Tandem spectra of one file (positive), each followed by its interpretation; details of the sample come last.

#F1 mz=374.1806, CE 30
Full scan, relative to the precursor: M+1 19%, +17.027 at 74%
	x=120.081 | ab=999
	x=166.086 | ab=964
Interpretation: Assigned ions: 166.086 C9H12NO2+, 120.081 C8H10N+. Tentative composition C17H28NO8+. Estimated probability 0.81. It comes off at 159 s.

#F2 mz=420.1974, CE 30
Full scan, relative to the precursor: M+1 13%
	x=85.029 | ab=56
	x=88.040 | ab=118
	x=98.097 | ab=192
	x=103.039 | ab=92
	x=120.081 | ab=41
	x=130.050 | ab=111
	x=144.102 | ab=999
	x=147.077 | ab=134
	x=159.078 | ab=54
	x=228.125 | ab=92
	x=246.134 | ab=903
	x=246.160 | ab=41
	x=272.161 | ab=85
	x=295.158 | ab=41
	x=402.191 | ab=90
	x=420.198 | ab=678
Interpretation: Candidate ion formulas, none certain: C17H30N3O9+ 0.72. Top candidate: [M+H]+ of C17H29N3O9. Under C17H30N3O9+: main product ions: 246.134 C11H20NO5+, 144.102 C7H14NO2+. It comes off at 152 s.

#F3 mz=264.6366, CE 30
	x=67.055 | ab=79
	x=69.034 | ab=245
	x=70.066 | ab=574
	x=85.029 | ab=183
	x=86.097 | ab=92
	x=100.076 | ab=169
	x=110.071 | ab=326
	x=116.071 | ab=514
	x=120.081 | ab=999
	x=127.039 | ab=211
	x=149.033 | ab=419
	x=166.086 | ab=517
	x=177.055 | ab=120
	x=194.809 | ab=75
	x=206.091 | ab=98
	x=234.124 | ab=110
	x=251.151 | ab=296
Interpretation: Not annotated. The spectrum may be mixed. It comes off at 160 s.

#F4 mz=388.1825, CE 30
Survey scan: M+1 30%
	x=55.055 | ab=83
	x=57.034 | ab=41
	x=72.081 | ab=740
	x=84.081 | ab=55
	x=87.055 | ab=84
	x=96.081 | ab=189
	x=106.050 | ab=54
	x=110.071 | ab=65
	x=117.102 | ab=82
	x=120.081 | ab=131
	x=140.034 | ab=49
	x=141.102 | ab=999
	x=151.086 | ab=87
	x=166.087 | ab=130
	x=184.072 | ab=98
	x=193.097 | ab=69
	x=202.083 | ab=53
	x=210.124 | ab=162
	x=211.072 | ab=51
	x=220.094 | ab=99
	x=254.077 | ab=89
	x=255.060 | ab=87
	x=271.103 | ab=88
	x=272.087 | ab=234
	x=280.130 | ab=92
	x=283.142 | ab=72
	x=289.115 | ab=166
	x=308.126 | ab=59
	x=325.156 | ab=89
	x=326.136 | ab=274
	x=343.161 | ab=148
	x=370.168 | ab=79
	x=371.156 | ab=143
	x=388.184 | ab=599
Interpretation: Main product ions: 141.102 C7H13N2O+, 72.081 C4H10N+. Ion C15H26N5O7+, likely [M+H]+ of C15H25N5O7; structure open. Estimated probability 0.82. It comes off at 162 s.

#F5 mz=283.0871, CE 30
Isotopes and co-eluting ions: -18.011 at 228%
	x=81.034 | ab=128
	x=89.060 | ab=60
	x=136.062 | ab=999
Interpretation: Small ions: 81.034 C5H5O+. It comes off at 155 s.

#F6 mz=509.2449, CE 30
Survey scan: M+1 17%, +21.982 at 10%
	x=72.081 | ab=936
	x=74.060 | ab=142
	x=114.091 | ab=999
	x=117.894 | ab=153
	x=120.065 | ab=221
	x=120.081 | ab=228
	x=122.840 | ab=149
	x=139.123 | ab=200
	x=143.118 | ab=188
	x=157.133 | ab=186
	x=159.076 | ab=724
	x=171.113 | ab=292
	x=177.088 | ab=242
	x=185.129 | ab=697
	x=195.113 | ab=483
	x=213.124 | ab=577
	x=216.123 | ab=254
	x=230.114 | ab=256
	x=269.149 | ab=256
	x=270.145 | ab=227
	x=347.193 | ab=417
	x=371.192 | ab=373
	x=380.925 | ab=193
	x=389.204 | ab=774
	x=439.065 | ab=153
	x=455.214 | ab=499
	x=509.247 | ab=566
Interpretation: Candidate ion formulas, none certain: C20H37N4O11+ 0.32. Losses from the precursor: 3 H2O to 455.214, C6H10O5 to 347.193. Small ions: 171.113 C8H15N2O2+, 159.076 C6H11N2O3+, 143.118 C7H15N2O+, 139.123 C8H15N2+, 120.081 C8H10N+, 120.065 C4H10NO3+, 114.091 C6H12NO+, 72.081 C4H10N+. Commonly read as 120.081 (phenylalanine immonium), though other structures fit. It comes off at 165 s.

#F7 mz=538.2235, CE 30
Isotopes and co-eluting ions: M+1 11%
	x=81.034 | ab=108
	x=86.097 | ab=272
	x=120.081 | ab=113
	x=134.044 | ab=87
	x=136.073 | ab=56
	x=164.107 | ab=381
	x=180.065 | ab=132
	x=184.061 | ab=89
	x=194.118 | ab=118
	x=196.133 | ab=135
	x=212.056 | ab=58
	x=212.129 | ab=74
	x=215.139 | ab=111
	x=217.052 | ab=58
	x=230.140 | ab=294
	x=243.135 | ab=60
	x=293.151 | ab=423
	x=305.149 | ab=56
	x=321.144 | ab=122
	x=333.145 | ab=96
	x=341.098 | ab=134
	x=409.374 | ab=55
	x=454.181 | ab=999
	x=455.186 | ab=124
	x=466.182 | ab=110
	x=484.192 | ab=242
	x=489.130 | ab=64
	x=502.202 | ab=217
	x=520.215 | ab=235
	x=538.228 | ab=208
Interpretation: Losses from the precursor: H2O to 520.215, 2 H2O to 502.202, 3 H2O to 484.192. Small ions: 164.107 C10H14NO+, 120.081 C8H10N+, 86.097 C5H12N+, 81.034 C5H5O+. Commonly read as 86.097 (leucine or isoleucine immonium), though other structures fit. It comes off at 150 s.

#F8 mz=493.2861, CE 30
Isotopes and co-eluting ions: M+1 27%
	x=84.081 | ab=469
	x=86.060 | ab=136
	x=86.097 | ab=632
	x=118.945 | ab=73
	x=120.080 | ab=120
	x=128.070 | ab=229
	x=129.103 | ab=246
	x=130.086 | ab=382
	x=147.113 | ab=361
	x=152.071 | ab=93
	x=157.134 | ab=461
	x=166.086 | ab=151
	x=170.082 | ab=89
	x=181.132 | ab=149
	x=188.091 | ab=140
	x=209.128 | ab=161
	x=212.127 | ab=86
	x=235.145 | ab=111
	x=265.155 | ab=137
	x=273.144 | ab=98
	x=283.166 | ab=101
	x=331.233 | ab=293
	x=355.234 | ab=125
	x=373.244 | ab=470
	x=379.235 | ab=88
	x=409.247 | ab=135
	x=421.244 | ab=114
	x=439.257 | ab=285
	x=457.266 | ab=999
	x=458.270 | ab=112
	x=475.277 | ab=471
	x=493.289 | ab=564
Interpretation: Candidate ion formulas, none certain: C21H41N4O9+ 0.66. Top candidate: [M+H]+ of C21H40N4O9. Under C21H41N4O9+: assigned ions: 475.277 C21H39N4O8+, 457.266 C21H37N4O7+, 373.244 C17H33N4O5+, 157.134 C8H17N2O+, 86.097 C5H12N+, 84.081 C5H10N+. Losses from the precursor: 2 H2O to 457.266, C6H10O5 to 331.233. It comes off at 151 s.

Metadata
MS platform: Thermo Scientific Q Exactive Plus
Accession: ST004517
